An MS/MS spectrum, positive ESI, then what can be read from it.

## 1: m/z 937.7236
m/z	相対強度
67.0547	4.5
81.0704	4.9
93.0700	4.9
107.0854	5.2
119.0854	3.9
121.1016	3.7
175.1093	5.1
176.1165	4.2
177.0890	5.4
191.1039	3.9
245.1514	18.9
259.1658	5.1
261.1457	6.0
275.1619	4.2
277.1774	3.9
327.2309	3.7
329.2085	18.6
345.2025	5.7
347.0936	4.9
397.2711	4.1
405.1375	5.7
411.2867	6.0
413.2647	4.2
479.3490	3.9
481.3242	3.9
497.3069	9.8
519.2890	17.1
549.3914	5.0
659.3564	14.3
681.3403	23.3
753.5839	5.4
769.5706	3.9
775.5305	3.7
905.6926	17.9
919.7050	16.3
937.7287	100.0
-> Fragments with one fitting formula: 119.0854 C9H11+, 107.0854 C8H11+, 93.0700 C7H9+, 81.0704 C6H9+, 67.0547 C5H7+. Retention time: 10.0 min.

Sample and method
Organism: Euphorbiaceae
Acquired on: Q-Exactive Plus
Preparation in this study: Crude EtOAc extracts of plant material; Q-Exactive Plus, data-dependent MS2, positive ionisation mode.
Extract: ethyl acetate
Method: Q-Exactive Plus, ddMS2, positive mode
Material: plant crude extract
Setting: New Caledonia
Title: New Caledonian Euphorbiaceae part1
Keywords: euphorbiaceae, new-caledonia
